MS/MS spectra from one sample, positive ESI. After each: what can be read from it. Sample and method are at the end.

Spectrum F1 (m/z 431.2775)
81.0699 8 = C6H9+;
85.0647 6 = C5H9O+;
95.0855 12 = C7H11+;
107.0855 9 = C8H11+;
109.1012 39 = C8H13+;
121.1012 18 = C9H13+;
123.1170 8 = C9H15+;
133.1012 10 = C10H13+;
135.1167 13 = C10H15+;
139.0389 100 = C7H7O3+;
147.1168 7 = C11H15+;
153.0547 9 = C8H9O3+;
159.1167 7 = C12H15+;
161.1328 6 = C12H17+;
165.0909 11 = C10H13O2+;
173.1322 7 = C13H17+;
177.0547 17 = C10H9O3+;
179.0703 13 = C10H11O3+;
195.1014 8 = C11H15O3+;
215.1794 40 = C16H23+;
253.1954 9 = C19H25+;
255.2106 15 = C19H27+;
271.2055 7 = C19H27O+;
273.2210 17 = C19H29O+;
277.1432 23 = C16H21O4+;
377.2828 7;
395.2941 17;
413.3047 15
Which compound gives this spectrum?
Best ion formula, uncertain: C26H39O5+. Retention time: 387 s.

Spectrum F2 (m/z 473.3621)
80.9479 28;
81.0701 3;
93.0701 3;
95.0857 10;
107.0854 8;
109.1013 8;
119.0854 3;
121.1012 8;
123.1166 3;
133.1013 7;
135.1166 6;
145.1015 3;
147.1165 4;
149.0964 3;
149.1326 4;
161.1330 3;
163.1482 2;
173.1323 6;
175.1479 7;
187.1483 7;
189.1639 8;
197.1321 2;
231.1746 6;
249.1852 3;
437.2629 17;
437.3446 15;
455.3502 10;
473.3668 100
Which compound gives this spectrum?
Low-mass fragments fit 173.1323 C13H17+, 163.1482 C12H19+, 161.1330 C12H17+, 149.1326 C11H17+, 149.0964 C10H13O+, 147.1165 C11H15+, 145.1015 C11H13+, 135.1166 C10H15+, 133.1013 C10H13+, 123.1166 C9H15+, 121.1012 C9H13+, 119.0854 C9H11+, 109.1013 C8H13+, 107.0854 C8H11+, 95.0857 C7H11+, 93.0701 C7H9+, 81.0701 C6H9+. No formula scored well. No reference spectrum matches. Retention time: 362 s.

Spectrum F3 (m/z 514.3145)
238.0709 42 = C11H12NO5+;
294.1332 100 = C15H20NO5+
Which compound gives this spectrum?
Best ion formula, uncertain: C30H44NO6+. Retention time: 414 s.

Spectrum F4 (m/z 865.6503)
90.9411 5;
137.0523 6;
255.2108 32 = C19H27+;
271.7264 7;
273.2211 100 = C19H29O+;
410.1690 7;
410.8038 7;
415.3206 34 = C27H43O3+;
433.3318 12 = C27H45O4+;
434.7930 7;
491.2719 12;
543.8048 6;
618.0663 7;
690.7189 7;
694.0023 7
What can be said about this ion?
Best ion formula, uncertain: C54H89O8+. Another ion of the same compound would help confirm this. Retention time: 464 s.

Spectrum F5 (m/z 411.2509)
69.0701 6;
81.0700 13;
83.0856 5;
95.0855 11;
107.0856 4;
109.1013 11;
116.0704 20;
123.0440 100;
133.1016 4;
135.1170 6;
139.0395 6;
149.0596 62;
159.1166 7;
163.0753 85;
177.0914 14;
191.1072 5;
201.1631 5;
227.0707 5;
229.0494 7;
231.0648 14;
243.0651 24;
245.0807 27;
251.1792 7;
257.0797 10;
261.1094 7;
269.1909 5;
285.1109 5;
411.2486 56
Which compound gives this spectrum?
Low-mass fragments fit 159.1166 C12H15+, 139.0395 C7H7O3+, 135.1170 C10H15+, 123.0440 C7H7O2+, 116.0704 C5H10NO2+, 109.1013 C8H13+, 95.0855 C7H11+, 81.0700 C6H9+, 69.0701 C5H9+. No formula scored well. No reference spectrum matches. Retention time: 355 s.

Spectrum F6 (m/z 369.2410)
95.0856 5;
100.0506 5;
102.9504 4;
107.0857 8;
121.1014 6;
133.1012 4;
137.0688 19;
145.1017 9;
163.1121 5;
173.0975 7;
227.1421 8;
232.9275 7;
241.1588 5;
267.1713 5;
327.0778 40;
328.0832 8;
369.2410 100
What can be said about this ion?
Best ion formula, uncertain: C24H33O3+. Possibly formed in the source. Retention time: 407 s.

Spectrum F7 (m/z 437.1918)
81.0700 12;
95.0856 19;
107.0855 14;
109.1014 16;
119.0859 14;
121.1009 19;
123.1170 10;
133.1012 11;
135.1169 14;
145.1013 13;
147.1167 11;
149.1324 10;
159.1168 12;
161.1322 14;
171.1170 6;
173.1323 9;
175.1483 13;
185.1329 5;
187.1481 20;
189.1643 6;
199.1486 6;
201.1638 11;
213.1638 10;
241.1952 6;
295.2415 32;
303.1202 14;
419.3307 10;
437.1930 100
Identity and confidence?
Low-mass fragments fit 173.1323 C13H17+, 171.1170 C13H15+, 161.1322 C12H17+, 159.1168 C12H15+, 149.1324 C11H17+, 147.1167 C11H15+, 145.1013 C11H13+, 135.1169 C10H15+, 133.1012 C10H13+, 123.1170 C9H15+, 121.1009 C9H13+, 119.0859 C9H11+, 109.1014 C8H13+, 107.0855 C8H11+, 95.0856 C7H11+, 81.0700 C6H9+. No formula scored well. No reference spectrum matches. Retention time: 409 s.

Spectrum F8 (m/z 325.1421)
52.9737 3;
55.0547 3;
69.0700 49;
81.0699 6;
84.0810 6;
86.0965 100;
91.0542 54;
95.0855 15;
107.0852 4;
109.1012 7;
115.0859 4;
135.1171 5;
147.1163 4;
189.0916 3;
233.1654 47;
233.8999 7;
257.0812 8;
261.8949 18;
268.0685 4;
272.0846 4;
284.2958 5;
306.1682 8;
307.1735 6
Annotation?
Low-mass fragments fit 109.1012 C8H13+, 95.0855 C7H11+, 91.0542 C7H7+, 86.0965 C5H12N+, 84.0810 C5H10N+, 81.0699 C6H9+, 69.0700 C5H9+. Often a marker: 91.0542 (benzyl or tropylium), 86.0965 (leucine or isoleucine immonium); isomers are possible. No formula scored well. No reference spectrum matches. Retention time: 383 s.

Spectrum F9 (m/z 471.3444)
69.0701 2 = C5H9+;
81.0702 3 = C6H9+;
95.0854 6 = C7H11+;
107.0855 2 = C8H11+;
109.1012 3 = C8H13+;
119.0857 3 = C9H11+;
121.1013 4 = C9H13+;
123.1171 2 = C9H15+;
133.1016 3 = C10H13+;
135.1161 4 = C10H15+;
149.1325 2 = C11H17+;
155.0104 4;
175.1481 6 = C13H19+;
177.1644 3 = C13H21+;
189.1636 16 = C14H21+;
191.1789 3 = C14H23+;
199.1481 2 = C15H19+;
201.1643 2 = C15H21+;
207.1749 3 = C14H23O+;
217.1583 11 = C15H21O+;
235.1690 14 = C15H23O2+;
271.2061 3 = C19H27O+;
299.2577 24 = C18H35O3+;
407.3299 4 = C29H43O+;
425.3402 18 = C29H45O2+;
435.3268 2 = C30H43O2+;
453.3358 3 = C30H45O3+;
471.3477 100 = C30H47O4+ (precursor)
Which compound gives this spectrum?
[M+H]+ of C30H46O4, probably enoxolone, CC1(C(=O)O)CCC2(C)CCC3(C)C(=CC(=O)C4C5(C)CCC(O)C(C)(C)C5CCC43C)C2C1. Class: Prenol lipids. Retention time: 435 s.
Structure candidates for C30H46O4 [M+H]+, most likely first: 0.84 enoxolone, CC1(C(=O)O)CCC2(C)CCC3(C)C(=CC(=O)C4C5(C)CCC(O)C(C)(C)C5CCC43C)C2C1; 0.16 something else

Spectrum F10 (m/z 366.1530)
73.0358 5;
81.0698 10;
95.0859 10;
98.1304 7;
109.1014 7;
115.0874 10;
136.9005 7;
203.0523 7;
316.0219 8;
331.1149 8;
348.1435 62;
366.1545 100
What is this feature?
Mass differences fit H2O to 348.1435. Ranked ion formulas (unconfirmed): C18H24NO7+ (47% of fragment height). Top candidate: [M+H]+ of C18H23NO7. Under C18H24NO7+: fragments: 348.1435 C18H22NO6+, 109.1014 C8H13+, 95.0859 C7H11+, 81.0698 C6H9+. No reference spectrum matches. Retention time: 383 s.

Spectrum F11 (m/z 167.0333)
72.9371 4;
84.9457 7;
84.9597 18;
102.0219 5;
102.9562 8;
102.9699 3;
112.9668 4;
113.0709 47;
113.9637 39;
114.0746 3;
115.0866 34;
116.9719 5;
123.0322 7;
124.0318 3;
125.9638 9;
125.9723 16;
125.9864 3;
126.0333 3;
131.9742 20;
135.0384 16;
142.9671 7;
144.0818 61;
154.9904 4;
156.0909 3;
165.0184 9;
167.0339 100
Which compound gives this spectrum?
Best ion formula, uncertain: C8H7O4+. Another ion of the same compound would help confirm this. Much of the strong signal is not assigned to this ion. Retention time: 457 s.

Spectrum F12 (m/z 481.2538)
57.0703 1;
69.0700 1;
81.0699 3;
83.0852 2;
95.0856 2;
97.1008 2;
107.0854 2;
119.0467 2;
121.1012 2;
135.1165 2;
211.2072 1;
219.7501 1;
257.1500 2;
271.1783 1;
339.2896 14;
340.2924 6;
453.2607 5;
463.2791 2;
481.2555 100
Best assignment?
Ion formula C27H38NaO6+; adduct and structure open. Another ion of the same compound would help confirm this. Retention time: 421 s.

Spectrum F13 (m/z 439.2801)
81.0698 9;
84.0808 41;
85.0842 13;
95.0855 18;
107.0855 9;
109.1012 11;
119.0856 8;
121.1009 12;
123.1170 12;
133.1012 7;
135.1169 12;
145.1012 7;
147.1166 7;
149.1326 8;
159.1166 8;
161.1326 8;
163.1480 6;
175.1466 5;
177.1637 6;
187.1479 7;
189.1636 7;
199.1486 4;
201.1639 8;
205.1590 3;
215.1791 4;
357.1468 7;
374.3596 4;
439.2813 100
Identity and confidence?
Low-mass fragments fit 163.1480 C12H19+, 161.1326 C12H17+, 159.1166 C12H15+, 149.1326 C11H17+, 147.1166 C11H15+, 145.1012 C11H13+, 135.1169 C10H15+, 133.1012 C10H13+, 123.1170 C9H15+, 121.1009 C9H13+, 119.0856 C9H11+, 109.1012 C8H13+, 107.0855 C8H11+, 95.0855 C7H11+, 84.0808 C5H10N+, 81.0698 C6H9+. Often a marker: 84.0808 (lysine or pipecolate immonium); isomers are possible. No formula scored well. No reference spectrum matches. Retention time: 405 s.

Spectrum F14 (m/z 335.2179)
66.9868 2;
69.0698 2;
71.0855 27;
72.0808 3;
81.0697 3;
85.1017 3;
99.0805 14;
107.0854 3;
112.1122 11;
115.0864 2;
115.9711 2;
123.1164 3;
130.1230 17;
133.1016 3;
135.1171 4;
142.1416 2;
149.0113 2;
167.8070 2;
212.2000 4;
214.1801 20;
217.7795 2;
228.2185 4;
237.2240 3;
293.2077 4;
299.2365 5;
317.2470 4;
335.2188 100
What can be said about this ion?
Ion formula C18H32NaO4+; adduct and structure open. Another ion of the same compound would help confirm this. Retention time: 356 s.

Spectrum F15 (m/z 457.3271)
57.0703 6 = C4H9+;
69.0702 6 = C5H9+;
81.0698 11 = C6H9+;
83.0857 6 = C6H11+;
95.0854 14 = C7H11+;
97.1013 6 = C7H13+;
107.0859 6 = C8H11+;
109.1012 13 = C8H13+;
111.1171 5 = C8H15+;
121.1012 6 = C9H13+;
123.1164 8 = C9H15+;
133.1015 6 = C10H13+;
135.1173 7 = C10H15+;
137.1328 7 = C10H17+;
147.1171 5 = C11H15+;
155.0104 13;
187.1483 4 = C14H19+;
201.1640 6 = C15H21+;
285.2421 98 = C17H33O3+;
287.2014 5 = C19H27O2+;
415.2808 11 = C24H40NaO4+;
416.2843 6;
457.3294 100 = C27H46NaO4+ (precursor)
Identity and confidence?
Best ion formula, uncertain: C27H46NaO4+. Another ion of the same compound would help confirm this. Retention time: 401 s.

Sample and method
Source: Ovis aries
MS platform: Q Exactive
Method: LC-MS/MS, Q Exactive, DDA
Extract: 50% methanol
Material: feces
Study: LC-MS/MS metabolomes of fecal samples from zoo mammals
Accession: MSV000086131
